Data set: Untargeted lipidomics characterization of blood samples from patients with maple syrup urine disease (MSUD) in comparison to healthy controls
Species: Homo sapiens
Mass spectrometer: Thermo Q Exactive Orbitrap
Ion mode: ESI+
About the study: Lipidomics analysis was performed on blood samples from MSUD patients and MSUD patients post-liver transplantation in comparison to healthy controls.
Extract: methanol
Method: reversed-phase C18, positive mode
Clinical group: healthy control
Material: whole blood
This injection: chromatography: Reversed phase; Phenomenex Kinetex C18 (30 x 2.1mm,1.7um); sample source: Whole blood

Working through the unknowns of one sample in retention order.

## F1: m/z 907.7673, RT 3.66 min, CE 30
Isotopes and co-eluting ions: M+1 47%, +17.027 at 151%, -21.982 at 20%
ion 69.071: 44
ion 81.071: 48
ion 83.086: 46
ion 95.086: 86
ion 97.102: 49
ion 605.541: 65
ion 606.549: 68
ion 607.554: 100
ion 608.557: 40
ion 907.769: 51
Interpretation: No confident match or formula.

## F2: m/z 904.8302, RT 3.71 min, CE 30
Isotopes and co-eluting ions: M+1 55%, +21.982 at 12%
ion 67.055: 24 C5H7+
ion 69.071: 24 C5H9+
ion 71.086: 19 C5H11+
ion 81.070: 29 C6H9+
ion 95.086: 31 C7H11+
ion 97.102: 20 C7H13+
ion 121.101: 19 C9H13+
ion 265.252: 18
ion 603.532: 42
ion 605.548: 100
Interpretation: Ion formula C57H110NO6+; adduct and structure open. Likely class: Glycerolipids. (p = 1.00)

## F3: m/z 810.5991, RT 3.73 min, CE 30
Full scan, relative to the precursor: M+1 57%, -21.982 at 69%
ion 65.561: 7
ion 68.417: 7
ion 71.086: 9 C5H11+
ion 79.518: 7
ion 80.959: 8
ion 85.804: 8
ion 91.552: 13
ion 91.733: 9
ion 184.073: 100 C9H12O4+•
ion 286.424: 8
Interpretation: Ion formula C46H85NO8P+; adduct and structure open. (p = 0.96)

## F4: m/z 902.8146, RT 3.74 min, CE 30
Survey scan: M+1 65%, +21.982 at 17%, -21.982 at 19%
ion 67.055: 19 C5H7+
ion 69.071: 20 C5H9+
ion 81.070: 25 C6H9+
ion 83.086: 20 C6H11+
ion 95.086: 29 C7H11+
ion 97.102: 20 C7H13+
ion 109.101: 13 C8H13+
ion 121.101: 18 C9H13+
ion 265.252: 23
ion 603.532: 100
Interpretation: Ion formula C57H108NO6+; adduct and structure open. Likely class: Glycerolipids. (p = 0.99)

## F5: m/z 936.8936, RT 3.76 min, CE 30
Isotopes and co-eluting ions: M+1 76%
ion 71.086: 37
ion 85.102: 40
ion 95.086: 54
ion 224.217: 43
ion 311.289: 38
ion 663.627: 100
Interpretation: Ion formula probably C59H118NO6+.

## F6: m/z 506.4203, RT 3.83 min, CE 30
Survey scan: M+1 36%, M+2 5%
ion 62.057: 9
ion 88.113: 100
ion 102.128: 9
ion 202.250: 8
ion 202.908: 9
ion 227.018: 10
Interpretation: Ranked ion formulas (unconfirmed): C31H56NO4+ 0.63. Under C31H56NO4+: fragments: 102.128 C6H16N+, 88.113 C5H14N+.

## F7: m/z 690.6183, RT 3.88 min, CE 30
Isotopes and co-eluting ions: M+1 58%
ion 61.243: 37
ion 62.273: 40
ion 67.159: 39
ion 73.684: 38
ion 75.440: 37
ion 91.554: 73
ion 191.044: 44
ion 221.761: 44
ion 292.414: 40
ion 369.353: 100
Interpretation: Likely the lipid CE 20:4 (C47H76O2, [M+NH4]+). Much of the strong signal is not assigned to this ion.

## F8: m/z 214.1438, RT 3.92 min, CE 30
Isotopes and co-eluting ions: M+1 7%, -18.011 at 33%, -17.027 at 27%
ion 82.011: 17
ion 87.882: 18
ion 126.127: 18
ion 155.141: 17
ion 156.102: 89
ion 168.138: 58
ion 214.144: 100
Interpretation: Ion formula C11H20NO3+; adduct and structure open. A better scan would help confirm this.

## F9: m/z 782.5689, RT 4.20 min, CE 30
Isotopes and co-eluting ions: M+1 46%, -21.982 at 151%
ion 57.114: 7
ion 74.594: 7
ion 89.418: 7
ion 91.480: 7
ion 91.551: 18
ion 105.437: 7
ion 113.004: 7
ion 154.387: 8
ion 184.074: 100 C5H15NO4P+
ion 262.975: 9
Interpretation: C44H81NO8P+; most likely C44H80NO8P as [M+H]+. No structure assigned. Likely class: Glycerophospholipids. (p = 0.90)

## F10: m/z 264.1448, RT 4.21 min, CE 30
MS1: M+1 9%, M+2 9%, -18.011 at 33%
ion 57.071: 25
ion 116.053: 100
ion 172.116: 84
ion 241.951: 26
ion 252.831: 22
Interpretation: Ranked ion formulas (unconfirmed): C12H26NOS2+ 0.16.

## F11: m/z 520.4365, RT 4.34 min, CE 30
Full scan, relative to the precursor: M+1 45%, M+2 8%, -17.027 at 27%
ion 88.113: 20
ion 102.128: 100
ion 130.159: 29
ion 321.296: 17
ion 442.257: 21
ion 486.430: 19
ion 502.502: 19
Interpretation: Ranked ion formulas (unconfirmed): C32H58NO4+ 0.34.

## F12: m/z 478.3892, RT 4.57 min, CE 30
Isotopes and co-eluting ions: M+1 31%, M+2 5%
ion 60.082: 2
ion 88.113: 100 C5H14N+
ion 102.128: 12 C6H16N+
ion 196.998: 2
ion 233.276: 2
ion 245.015: 2
Interpretation: Ion formula probably C29H52NO4+. Likely class: Steroids and steroid derivatives. (p = 0.58)

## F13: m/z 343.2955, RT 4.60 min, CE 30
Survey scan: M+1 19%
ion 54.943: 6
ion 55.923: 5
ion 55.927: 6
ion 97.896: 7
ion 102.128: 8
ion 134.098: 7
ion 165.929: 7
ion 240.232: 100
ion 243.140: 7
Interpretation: Ion formula C22H40NaO+; adduct and structure open. Another ion of the same compound would help confirm this. Much of the strong signal is not assigned to this ion.

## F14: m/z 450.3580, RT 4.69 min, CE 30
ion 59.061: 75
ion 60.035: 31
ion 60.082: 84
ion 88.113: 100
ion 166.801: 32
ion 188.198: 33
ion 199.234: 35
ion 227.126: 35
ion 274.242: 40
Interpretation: Ion formula probably C27H48NO4+. Another ion of the same compound would help confirm this. Much of the strong signal is not assigned to this ion. The spectrum may be mixed.

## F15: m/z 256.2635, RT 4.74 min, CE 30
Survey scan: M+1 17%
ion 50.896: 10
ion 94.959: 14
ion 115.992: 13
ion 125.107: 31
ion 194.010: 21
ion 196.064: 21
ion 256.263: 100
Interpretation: Ion formula C16H34NO+; adduct and structure open. A better scan would help confirm this.

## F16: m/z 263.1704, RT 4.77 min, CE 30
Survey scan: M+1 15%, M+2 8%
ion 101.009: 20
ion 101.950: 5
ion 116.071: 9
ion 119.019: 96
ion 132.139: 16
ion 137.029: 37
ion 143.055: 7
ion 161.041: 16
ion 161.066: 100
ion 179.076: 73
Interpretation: No confident match or formula.

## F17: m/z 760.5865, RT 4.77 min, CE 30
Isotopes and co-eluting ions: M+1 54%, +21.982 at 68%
ion 86.097: 11 C5H12N+
ion 91.554: 11
ion 184.073: 100 C5H15NO4P+
Interpretation: C42H83NO8P+; most likely C42H82NO8P as [M+H]+. No structure assigned. (p = 0.89)

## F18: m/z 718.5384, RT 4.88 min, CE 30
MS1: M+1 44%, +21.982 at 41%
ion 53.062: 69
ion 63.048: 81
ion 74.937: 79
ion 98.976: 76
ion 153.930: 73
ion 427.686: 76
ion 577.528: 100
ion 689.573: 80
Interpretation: Ion formula probably C39H77NO8P+. Much of the strong signal is not assigned to this ion.

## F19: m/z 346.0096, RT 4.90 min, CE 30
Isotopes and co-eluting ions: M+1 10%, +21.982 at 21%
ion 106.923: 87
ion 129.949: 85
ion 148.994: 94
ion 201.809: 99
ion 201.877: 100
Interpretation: Likely inorganic or metal-containing ion. (p = 0.65)

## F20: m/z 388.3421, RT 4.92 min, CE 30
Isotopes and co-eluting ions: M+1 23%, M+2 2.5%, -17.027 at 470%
ion 57.071: 20 C4H9+
ion 58.024: 17
ion 64.024: 19
ion 67.074: 19
ion 101.060: 40 C5H9O2+
ion 129.055: 100 C6H9O3+
ion 147.065: 76
ion 180.075: 23
Interpretation: Tentatively Di(2-ethylhexyl) adipate, CCCCC(CC)COC(=O)CCCCC(=O)OCC(CC)CCCC (C22H42O4, [M+NH4]+). Likely class: Fatty Acyls. A better scan would help confirm this. (p = 0.59).
Chance of each structure for C22H42O4 [M+NH4]+: 59% Di(2-ethylhexyl) adipate, CCCCC(CC)COC(=O)CCCCC(=O)OCC(CC)CCCC | 3% dioctan-2-yl hexanedioate, CCCCCCC(C)OC(=O)CCCCC(=O)OC(C)CCCCCC | 3% Dioctyl adipate, CCCCCCCCOC(=O)CCCCC(=O)OCCCCCCCC | 35% other

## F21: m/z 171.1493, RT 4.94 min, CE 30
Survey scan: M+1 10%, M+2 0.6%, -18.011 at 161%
ion 55.055: 4 C4H7+
ion 56.914: 2
ion 72.045: 39 C3H6NO+
ion 83.086: 11 C6H11+
ion 89.072: 70 C3H9N2O+
ion 100.067: 2
ion 109.137: 3
ion 125.095: 2
ion 162.189: 2
ion 171.149: 100 C9H19N2O+ (precursor)
Interpretation: C9H19N2O+; most likely C9H18N2O as [M+H]+. No structure assigned. (p = 0.90).
Chance of each structure for C9H18N2O [M+H]+: 28% 3-Cyclohexyl-1,1-dimethylurea, CN(C)C(=O)NC1CCCCC1 | 72% other

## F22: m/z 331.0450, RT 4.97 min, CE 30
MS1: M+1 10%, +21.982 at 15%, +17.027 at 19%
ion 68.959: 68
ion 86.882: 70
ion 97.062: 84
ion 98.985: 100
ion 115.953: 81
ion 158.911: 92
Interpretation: Likely inorganic or metal-containing ion. (p = 0.65)
